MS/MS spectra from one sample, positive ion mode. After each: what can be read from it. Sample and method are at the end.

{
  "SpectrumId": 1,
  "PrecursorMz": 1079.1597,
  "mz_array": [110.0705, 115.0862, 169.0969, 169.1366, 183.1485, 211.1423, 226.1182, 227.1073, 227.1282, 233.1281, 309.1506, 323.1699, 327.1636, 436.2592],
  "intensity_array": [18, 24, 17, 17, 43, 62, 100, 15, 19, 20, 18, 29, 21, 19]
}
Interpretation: Fragments with one fitting formula: 115.0862 C5H11N2O+, 110.0705 C5H8N3+. No formula scored well. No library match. Observed at 5.2 min.

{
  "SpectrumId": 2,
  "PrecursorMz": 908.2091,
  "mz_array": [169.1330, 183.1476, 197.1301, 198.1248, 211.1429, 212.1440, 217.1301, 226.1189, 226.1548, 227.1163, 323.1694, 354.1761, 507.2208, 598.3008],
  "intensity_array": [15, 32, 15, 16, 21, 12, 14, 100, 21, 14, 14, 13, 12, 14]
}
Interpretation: No formula scored well. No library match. Observed at 5.1 min.

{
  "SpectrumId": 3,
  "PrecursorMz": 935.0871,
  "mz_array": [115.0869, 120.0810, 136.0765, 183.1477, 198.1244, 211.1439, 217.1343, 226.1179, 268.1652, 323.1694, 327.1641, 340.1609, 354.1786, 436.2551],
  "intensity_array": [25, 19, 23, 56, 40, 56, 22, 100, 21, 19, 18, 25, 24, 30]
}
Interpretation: Fragments with one fitting formula: 136.0765 C8H10NO+, 120.0810 C8H10N+, 115.0869 C5H11N2O+. No formula scored well. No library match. Observed at 5.1 min.

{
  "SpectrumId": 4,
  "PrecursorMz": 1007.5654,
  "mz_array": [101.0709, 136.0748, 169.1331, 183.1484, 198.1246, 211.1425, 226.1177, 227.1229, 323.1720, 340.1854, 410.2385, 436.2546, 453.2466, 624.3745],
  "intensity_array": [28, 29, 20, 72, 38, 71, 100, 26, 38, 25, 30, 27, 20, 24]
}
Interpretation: Fragments with one fitting formula: 101.0709 C4H9N2O+. No formula scored well. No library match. Observed at 5.2 min.

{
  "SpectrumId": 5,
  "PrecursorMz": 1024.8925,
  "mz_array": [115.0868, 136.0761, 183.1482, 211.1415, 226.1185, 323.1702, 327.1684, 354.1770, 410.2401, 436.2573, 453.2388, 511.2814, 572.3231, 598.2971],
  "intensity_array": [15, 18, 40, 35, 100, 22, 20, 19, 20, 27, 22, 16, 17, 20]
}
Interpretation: Fragments with one fitting formula: 136.0761 C8H10NO+, 115.0868 C5H11N2O+. No formula scored well. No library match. Observed at 5.1 min.

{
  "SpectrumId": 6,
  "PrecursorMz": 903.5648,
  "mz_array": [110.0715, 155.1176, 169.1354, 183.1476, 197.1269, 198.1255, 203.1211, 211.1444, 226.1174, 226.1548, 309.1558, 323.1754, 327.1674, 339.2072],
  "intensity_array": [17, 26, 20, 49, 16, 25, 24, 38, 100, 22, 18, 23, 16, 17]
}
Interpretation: No formula scored well. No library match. Observed at 5.2 min.

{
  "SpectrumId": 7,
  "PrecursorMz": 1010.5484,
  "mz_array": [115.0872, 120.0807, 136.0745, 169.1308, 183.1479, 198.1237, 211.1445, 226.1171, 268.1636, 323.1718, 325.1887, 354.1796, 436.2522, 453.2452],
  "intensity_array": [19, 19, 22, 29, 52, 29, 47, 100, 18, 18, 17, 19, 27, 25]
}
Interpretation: Fragments with one fitting formula: 120.0807 C8H10N+, 115.0872 C5H11N2O+. No formula scored well. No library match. Observed at 5.2 min.

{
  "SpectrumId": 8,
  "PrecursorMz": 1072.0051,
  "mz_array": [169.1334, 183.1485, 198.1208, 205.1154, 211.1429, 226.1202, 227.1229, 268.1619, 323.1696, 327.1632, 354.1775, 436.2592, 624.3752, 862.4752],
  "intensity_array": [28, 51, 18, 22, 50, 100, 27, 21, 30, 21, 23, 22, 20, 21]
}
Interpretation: No formula scored well. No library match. Observed at 5.4 min.

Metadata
Source: Homo sapiens
Instrument: maXis
Clinical group: healthy
Method: positive ESI, C18 RP-UPLC, maXis Impact, 5 uL injection
Material: breast milk
Extract: methanol-water (4:1)
Accession: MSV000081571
